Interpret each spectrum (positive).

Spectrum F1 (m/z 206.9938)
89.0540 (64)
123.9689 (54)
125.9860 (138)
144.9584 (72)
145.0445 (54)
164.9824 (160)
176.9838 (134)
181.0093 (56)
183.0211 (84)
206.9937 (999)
Precursor loses CH2O to 176.9838, C2H2O to 164.9824. tR 0.7 min.

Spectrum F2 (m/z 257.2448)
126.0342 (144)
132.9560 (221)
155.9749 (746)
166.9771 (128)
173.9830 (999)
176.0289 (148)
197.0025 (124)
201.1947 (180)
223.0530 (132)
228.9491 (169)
Unassigned. tR 0.8 min.

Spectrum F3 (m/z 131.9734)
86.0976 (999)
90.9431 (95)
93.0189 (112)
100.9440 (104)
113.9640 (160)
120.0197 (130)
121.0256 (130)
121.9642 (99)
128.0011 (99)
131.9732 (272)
Precursor loses H2O to 113.9640. tR 1.7 min.

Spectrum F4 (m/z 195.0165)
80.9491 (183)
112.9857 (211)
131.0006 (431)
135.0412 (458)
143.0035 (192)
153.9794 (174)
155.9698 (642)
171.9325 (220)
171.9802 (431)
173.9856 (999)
Precursor loses CH2O2 + H2O to 131.0006. tR 3.2 min.

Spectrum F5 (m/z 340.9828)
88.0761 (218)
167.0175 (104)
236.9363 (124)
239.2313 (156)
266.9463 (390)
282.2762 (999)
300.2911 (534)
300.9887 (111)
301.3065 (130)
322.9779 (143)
Fragments with one fitting formula: 88.0761 C4H10NO+. tR 7.4 min.

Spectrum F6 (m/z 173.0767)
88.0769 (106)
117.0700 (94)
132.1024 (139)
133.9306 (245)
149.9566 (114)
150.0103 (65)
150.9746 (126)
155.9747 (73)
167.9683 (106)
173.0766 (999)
Fragments with one fitting formula: 88.0769 C4H10NO+. tR 9.0 min.

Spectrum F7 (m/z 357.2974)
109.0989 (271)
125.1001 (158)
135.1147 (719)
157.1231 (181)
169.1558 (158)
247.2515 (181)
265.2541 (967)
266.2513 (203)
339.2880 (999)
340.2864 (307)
Best ion formula, uncertain: C21H41O4+. Some main peaks are unassigned, so the spectrum may be mixed. tR 9.7 min.

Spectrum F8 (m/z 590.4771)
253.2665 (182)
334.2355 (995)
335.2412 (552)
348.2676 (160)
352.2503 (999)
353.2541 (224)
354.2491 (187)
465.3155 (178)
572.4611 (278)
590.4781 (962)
Best ion formula, uncertain: C36H64NO5+. tR 10.1 min.

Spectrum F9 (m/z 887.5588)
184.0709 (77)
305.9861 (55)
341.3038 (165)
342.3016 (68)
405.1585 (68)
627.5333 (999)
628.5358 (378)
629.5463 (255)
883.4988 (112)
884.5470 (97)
Probably PI 38:4, C47H83O13P, as [M+H]+. tR 11.8 min.
Peaks: 627.5333 = C41H71O4+; 341.3038 = C21H41O3+

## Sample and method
Source: Mus musculus
Acquired on: maXis
Preparation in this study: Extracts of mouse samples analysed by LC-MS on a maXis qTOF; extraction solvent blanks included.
Genotype: wild type
Model: MUP-uPA
Dataset: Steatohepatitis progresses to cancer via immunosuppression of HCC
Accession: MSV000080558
